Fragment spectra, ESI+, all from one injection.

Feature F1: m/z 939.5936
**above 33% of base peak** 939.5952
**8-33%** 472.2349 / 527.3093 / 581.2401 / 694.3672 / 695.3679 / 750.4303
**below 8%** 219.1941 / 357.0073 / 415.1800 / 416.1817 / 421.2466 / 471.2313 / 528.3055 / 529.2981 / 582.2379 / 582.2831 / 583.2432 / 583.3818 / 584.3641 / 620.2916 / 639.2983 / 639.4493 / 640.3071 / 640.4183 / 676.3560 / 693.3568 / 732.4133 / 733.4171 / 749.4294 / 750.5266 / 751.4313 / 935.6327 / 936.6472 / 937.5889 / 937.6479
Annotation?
Ion formula probably C56H84NaO10+. This spectrum alone may not be enough to confirm it. Confidence 0.52. Retention 10.4 min.
Peak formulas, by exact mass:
  749.4294 C44H61O10+
  620.2916 C34H45NaO9+•
  581.2401 C32H37O10+
  527.3093 C33H44NaO4+
  421.2466 C29H34NaO+
  219.1941 C12H27O3+
Structure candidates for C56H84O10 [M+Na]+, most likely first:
  CC(C)(C)c1cc(CCC(=O)OCC(CO)(COC(=O)CCc2cc(C(C)(C)C)c(O)c(C(C)(C)C)c2)COC(=O)CCc2cc(C(C)(C)C)c(O)c(C(C)(C)C)c2)cc(C(C)(C)C)c1O, p=0.20
  COCC(COC(=O)CCc1cc(C(C)C)c(O)c(C(C)(C)C)c1)(COC(=O)CCc1cc(C(C)(C)C)c(O)c(C(C)(C)C)c1)COC(=O)CCc1cc(C(C)(C)C)c(O)c(C(C)(C)C)c1, p=0.03
  other, p=0.77

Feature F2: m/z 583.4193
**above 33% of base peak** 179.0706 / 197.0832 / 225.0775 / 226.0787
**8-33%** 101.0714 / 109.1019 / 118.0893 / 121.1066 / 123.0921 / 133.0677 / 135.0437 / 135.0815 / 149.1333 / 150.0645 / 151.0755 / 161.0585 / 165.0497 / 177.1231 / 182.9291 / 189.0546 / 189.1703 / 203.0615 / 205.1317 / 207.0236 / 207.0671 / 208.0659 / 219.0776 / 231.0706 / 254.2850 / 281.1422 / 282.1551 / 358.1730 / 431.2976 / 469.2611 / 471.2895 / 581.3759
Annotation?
Ion formula probably C33H59O8+. Another ion of the same compound would help confirm this. Retention 10.6 min.

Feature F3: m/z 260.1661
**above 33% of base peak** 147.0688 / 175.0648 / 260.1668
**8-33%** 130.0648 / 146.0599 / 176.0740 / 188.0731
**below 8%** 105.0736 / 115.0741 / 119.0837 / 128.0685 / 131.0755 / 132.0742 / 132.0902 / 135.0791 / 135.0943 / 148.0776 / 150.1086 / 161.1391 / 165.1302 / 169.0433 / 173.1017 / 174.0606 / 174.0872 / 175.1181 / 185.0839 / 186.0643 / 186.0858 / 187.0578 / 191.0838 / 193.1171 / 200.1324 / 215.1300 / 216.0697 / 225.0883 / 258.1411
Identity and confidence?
By mass alone: 130.0648 C9H8N+. Retention 12.3 min.

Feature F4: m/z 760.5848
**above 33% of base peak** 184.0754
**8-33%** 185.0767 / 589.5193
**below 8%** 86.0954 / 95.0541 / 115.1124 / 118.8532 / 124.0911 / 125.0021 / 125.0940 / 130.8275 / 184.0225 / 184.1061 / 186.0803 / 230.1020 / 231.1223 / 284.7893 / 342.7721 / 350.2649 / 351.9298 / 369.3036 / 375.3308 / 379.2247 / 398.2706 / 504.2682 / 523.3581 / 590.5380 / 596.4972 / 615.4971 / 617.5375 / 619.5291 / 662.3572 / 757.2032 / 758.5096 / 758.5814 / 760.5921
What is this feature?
Likely the lipid PC 34:1 (C42H82NO8P, [M+H]+). Confidence 0.75. Retention 10.0 min.
Peak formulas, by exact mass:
  760.5921 precursor
  619.5291 C39H71O5+
  615.4971 C39H67O5+
  589.5193 C38H69O4+
  398.2706 C25H36NO3+
  231.1223 C11H19O5+
  230.1020 C10H16NO5+
  184.0754 C12H10NO+
  184.0225 C7H6NO5+
  115.1124 C7H15O+
  86.0954 C5H12N+

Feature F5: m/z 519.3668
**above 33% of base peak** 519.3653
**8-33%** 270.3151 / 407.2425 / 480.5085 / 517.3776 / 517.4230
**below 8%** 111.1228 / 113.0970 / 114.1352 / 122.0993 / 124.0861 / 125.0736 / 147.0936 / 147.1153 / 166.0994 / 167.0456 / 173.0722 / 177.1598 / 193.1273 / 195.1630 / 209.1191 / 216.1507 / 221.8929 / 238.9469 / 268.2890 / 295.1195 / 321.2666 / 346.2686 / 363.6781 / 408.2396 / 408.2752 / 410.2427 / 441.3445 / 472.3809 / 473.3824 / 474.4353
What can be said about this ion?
By mass alone: 113.0970 C7H13O+. Retention 10.7 min.

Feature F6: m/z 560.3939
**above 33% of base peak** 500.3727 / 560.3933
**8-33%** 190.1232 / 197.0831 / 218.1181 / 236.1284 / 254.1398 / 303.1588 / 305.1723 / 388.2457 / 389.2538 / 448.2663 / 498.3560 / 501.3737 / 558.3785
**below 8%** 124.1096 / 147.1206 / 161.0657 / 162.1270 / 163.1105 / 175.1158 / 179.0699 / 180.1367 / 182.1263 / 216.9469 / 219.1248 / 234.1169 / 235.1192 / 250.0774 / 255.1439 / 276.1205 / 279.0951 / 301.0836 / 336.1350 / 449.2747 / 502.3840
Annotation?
Ion C31H55NNaO6+, likely [M+Na]+ of C31H55NO6; structure open. Confidence 0.80. Retention 9.9 min.
Peak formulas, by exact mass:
  560.3933 precursor
  502.3840 C29H53NNaO4+ loss of C2H2O2
  449.2747 C23H40NNaO6+•
  448.2663 C23H39NNaO6+
  389.2538 C21H36NNaO4+•
  388.2457 C21H35NNaO4+
  303.1588 C18H23O4+
  254.1398 C13H20NO4+
  236.1284 C13H18NO3+
  218.1181 C13H16NO2+
  197.0831 C13H11NO+•
  190.1232 C12H16NO+
  179.0699 C10H11O3+
  163.1105 C11H15O+
  162.1270 C11H16N+
  124.1096 C6H15NNa+

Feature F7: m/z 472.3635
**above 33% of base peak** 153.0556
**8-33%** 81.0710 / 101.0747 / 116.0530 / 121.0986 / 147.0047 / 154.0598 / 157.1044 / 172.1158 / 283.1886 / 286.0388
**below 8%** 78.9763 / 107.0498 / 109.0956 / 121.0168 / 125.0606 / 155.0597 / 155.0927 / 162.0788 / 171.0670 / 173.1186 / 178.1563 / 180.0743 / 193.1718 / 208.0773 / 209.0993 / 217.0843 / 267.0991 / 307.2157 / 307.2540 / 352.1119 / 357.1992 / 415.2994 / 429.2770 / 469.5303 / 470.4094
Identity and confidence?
Ion formula probably C26H50NO6+. Confidence 0.60. Retention 9.9 min.
Peak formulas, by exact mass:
  283.1886 C16H27O4+
  217.0843 C13H13O3+
  153.0556 C8H9O3+
  125.0606 C7H9O2+
  107.0498 C7H7O+
  81.0710 C6H9+

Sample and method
Organism or sample type: Pseudomonas aeruginosa
MS platform: maXis
Study design: Pseudomonas aeruginosa strains were grown as cultures with or without bicarbonate, and the agar medium was sampled at positions through its depth and width (3D sectioning) for metabolomics. The design compares several strains (PAO1, PA14, and two cystic fibrosis isolates) with and without bicarbonate, along with medium controls.
Sample: treatment: no bicarbonate (control); strain: PAO1
Data set: Bicarbonate and Pseudomonas 3D
